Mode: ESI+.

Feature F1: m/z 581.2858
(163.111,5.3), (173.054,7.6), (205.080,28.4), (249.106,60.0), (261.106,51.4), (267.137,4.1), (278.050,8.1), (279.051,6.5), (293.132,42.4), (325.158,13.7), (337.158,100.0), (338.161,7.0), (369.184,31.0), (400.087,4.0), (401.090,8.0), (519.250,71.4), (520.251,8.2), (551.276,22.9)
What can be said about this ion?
Precursor loses CH2O to 551.276. By mass alone: 163.111 C11H15O+. Retention 232 s.

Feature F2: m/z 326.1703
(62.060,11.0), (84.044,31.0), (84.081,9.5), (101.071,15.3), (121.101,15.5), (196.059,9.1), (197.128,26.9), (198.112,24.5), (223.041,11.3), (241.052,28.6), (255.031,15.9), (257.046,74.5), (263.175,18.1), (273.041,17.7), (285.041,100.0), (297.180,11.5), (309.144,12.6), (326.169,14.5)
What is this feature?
Composition C15H24N3O5+; not identified further. A better scan would help confirm this. Some main peaks are unassigned, so the spectrum may be mixed. Retention 160 s.

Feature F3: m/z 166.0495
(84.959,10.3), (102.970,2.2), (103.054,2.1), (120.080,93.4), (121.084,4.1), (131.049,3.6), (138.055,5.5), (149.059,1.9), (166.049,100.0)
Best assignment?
Best ion formula, uncertain: C8H8NO3+. A better scan would help confirm this. Some main peaks are unassigned, so the spectrum may be mixed. Retention 31 s.

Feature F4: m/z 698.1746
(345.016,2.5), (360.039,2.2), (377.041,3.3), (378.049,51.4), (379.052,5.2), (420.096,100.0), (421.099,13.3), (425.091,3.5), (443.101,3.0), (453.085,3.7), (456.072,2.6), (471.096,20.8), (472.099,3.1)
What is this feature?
Ranked ion formulas (unconfirmed): C26H36NO21+, score 0.52. Under C26H36NO21+: fragment formulas: 471.096 C16H23O16+, 420.096 C12H22NO15+, 378.049 C9H16NO15+. Retention 210 s.

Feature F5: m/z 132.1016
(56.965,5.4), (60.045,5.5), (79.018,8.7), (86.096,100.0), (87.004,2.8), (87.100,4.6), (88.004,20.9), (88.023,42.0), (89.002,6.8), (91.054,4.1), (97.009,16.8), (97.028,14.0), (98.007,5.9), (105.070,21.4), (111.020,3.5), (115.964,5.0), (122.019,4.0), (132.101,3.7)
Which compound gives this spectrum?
Ion C6H14NO2+, likely [M+H]+ of C6H13NO2; structure open. Some main peaks are unassigned, so the spectrum may be mixed. Retention 149 s.

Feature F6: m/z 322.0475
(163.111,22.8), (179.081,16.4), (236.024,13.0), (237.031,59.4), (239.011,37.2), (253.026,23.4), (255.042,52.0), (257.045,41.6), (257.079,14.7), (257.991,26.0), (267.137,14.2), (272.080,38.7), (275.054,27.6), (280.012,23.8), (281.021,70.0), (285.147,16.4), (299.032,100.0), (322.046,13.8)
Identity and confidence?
Probably not a sample metabolite as such: iron adduct ion, FeC12H19O5Na+. Retention 38 s.

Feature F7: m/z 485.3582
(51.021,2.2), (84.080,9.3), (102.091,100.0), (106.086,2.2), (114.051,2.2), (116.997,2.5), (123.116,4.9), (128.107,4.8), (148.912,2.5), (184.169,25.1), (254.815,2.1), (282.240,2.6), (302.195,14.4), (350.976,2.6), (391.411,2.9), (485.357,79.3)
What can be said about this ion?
[M+H]+ of C26H48N2O6, probably CC1(C)CC(OC(=O)CCC(=O)OC2CC(C)(C)N(CCO)C(C)(C)C2)CC(C)(C)N1CCO. Class: Piperidines. Retention 84 s.
Assigned peaks: m/z 84.080 C5H10N+ tetrahydropyridinium (piperidine type); m/z 102.091 C5H12NO+; m/z 123.116 C9H15+; m/z 128.107 C7H14NO+; m/z 184.169 C11H22NO+ from *C1CC(C)(C)N(CCO)C(C)(C)C1; m/z 302.195 C15H28NO5+ from *OC(=O)CCC(=O)OC1CC(C)(C)N(CCO)C(C)(C)C1; m/z 485.357 C26H49N2O6+ precursor
Possible structures for C26H48N2O6 [M+H]+ (probability): CC1(C)CC(OC(=O)CCC(=O)OC2CC(C)(C)N(CCO)C(C)(C)C2)CC(C)(C)N1CCO, p=0.71; CCON1C(C)(C)CC(OC(=O)CCC(=O)OC2CC(C)(C)N(OCC)C(C)(C)C2)CC1(C)C, p=0.04; something else, p=0.25

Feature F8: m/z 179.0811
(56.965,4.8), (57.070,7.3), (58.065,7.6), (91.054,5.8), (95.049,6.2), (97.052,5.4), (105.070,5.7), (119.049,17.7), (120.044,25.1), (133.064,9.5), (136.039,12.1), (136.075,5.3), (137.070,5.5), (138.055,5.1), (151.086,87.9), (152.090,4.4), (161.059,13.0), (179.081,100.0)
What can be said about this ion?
Best ion formula, uncertain: C9H11N2O2+. Retention 67 s.
Assigned peaks: m/z 58.065 C3H8N+; m/z 91.054 C7H7+; m/z 95.049 C6H7O+; m/z 105.070 C8H9+; m/z 119.049 C8H7O+; m/z 120.044 C7H6NO+; m/z 136.039 C7H6NO2+; m/z 136.075 C8H10NO+; m/z 137.070 C7H9N2O+; m/z 138.055 C7H8NO2+; m/z 151.086 C8H11N2O+; m/z 179.081 C9H11N2O2+ precursor

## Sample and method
Source: Alternaria
MS platform: Q Exactive
Preparation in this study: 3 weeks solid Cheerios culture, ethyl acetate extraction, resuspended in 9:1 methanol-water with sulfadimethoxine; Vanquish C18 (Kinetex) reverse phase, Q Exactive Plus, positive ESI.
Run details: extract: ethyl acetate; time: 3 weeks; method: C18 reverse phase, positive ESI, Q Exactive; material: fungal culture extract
Title: Chemical and Genetic Fungal Diversity
Accession: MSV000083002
